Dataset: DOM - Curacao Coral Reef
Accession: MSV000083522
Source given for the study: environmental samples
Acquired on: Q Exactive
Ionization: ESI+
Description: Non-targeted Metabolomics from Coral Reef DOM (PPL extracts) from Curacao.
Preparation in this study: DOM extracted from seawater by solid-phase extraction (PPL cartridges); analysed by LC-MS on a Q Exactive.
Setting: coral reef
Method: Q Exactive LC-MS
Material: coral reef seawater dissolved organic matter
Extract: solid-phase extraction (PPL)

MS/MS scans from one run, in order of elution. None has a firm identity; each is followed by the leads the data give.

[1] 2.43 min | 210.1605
strong (>30%): 210.161 [precursor]
medium (5-30%): 84.081 [C5H10N+] 111.092 [C6H11N2+] 182.165 [C10H20N3+]
weak (<5%): 96.081 [C6H10N+] 101.060 139.087 [C7H11N2O+] 153.139 [C9H17N2+] 164.107 [C10H14NO+] 165.139 [C10H17N2+] 181.134 [C10H17N2O+] 192.102
Annotation: Likely formula C11H19N3O ([M+H]+, ion C11H20N3O+). Estimated probability 0.72.

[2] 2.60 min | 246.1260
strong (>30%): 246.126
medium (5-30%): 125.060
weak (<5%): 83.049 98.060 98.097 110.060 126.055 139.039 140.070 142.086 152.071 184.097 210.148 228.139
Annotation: Precursor loses HCl to 210.148. Fragments with one fitting formula: 152.071 C8H10NO2+, 142.086 C7H12NO2+, 140.070 C7H10NO2+, 126.055 C6H8NO2+, 125.060 C7H9O2+, 110.060 C6H8NO+, 98.097 C6H12N+, 98.060 C5H8NO+, 83.049 C5H7O+.

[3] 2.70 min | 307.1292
strong (>30%): 307.129 [precursor]
medium (5-30%): 84.081 [C5H10N+] 215.139 243.170 245.129 [C14H17N2O2+] 261.123 [C14H17N2O3+] 263.139 [C14H19N2O3+] 271.108 [C15H15N2O3+] 289.118 [C15H17N2O4+] 289.155
weak (<5%): 84.045 [C4H6NO+] 178.110 [C10H14N2O+•] 275.103 [C14H15N2O4+] 290.102 [C15H16NO5+]
Annotation: Tentative composition C15H19N2O5+. Estimated probability 0.77.

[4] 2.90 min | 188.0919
strong (>30%): 114.055 [C5H8NO2+] 128.071 [C6H10NO2+] 146.081 [C6H12NO3+] 156.066 [C7H10NO3+]
medium (5-30%): 86.060 [C4H8NO+] 96.044 [C5H6NO+] 142.050 [C6H8NO3+] 142.086 [C7H12NO2+] 188.092 [precursor]
weak (<5%): 82.029 [C4H4NO+] 170.081 [C8H12NO3+] 171.121
Annotation: Likely formula C8H13NO4 ([M+H]+, ion C8H14NO4+). This scan alone may not settle the call. Estimated probability 0.83.
Chance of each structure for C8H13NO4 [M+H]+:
  methyl (2S,4R)-1-acetyl-4-hydroxypyrrolidine-2-carboxylate, COC(=O)C1CC(O)CN1C(C)=O: 0.08
  methyl (Z)-2-acetamido-4-methoxybut-2-enoate, COCC=C(NC(C)=O)C(=O)OC: 0.06
  other: 0.86

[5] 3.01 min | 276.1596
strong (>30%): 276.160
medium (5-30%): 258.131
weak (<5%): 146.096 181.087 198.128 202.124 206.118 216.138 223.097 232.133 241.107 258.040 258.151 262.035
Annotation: Tentative composition C16H22NO3+.

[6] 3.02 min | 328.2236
strong (>30%): 100.076 [C5H10NO+] 113.107 [C6H13N2+] 188.128 [C9H18NO3+]
medium (5-30%): 89.060 115.075 [C6H11O2+] 133.086 141.102 [C7H13N2O+] 156.102 [C8H14NO2+] 165.113 [C7H17O4+] 170.118 [C9H16NO2+] 283.175 293.104 310.129 311.117
Annotation: Tentative composition C16H30N3O4+. Estimated probability 0.88.

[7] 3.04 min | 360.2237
strong (>30%): 87.044 [C4H7O2+]
medium (5-30%): 89.060 [C4H9O2+] 113.060 [C6H9O2+] 131.070 [C6H11O3+] 175.094 219.119
weak (<5%): 95.049 [C6H7O+] 307.166
Annotation: Tentative composition C14H34NO9+. Another ion of the same compound would help confirm this. Estimated probability 0.79.

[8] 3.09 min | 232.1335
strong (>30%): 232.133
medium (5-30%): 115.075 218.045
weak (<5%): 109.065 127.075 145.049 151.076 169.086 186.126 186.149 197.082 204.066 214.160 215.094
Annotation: Tentative composition C14H18NO2+. This spectrum alone may not be enough to confirm it.

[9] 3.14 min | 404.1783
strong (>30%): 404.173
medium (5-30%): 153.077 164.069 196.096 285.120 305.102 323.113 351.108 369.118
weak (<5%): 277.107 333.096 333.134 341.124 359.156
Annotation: Likely metal adduct ion. Estimated probability 0.65.

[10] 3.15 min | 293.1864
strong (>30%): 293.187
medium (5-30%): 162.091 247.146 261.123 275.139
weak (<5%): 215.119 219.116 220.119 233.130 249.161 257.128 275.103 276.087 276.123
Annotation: Tentative composition C16H25N2O3+. This spectrum alone may not be enough to confirm it.

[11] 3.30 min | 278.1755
strong (>30%): 278.176 [precursor]
medium (5-30%): 260.128
weak (<5%): 86.097 [C5H12N+] 100.076 [C5H10NO+] 120.081 [C8H10N+] 176.070 [C10H10NO2+] 218.117 [C13H16NO2+] 218.154 [C14H20NO+] 228.123 231.149 232.134 [C14H18NO2+] 246.113 260.090 260.168
Annotation: Tentative composition C16H24NO3+. Estimated probability 0.81.

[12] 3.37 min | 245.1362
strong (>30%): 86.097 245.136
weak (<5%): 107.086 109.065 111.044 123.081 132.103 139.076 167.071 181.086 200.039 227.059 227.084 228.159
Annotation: Fragments with one fitting formula: 86.097 C5H12N+.

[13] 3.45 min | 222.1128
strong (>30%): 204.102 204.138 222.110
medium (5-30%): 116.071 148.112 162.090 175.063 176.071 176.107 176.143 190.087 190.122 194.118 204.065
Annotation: Precursor loses H2O to 204.102, CH4O to 190.087, CH2O2 to 176.107, C2H6O to 176.071. Fragments with one fitting formula: 148.112 C10H14N+, 116.071 C5H10NO2+.

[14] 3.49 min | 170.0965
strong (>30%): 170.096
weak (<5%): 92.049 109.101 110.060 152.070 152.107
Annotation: Precursor loses C6H6 to 92.049. Fragments with one fitting formula: 92.049 C6H6N+.

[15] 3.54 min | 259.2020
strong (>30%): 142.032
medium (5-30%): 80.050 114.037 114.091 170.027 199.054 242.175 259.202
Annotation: The ion is C13H27N2O3+. This scan alone may not settle the call. Some main peaks are unassigned, so the spectrum may be mixed.
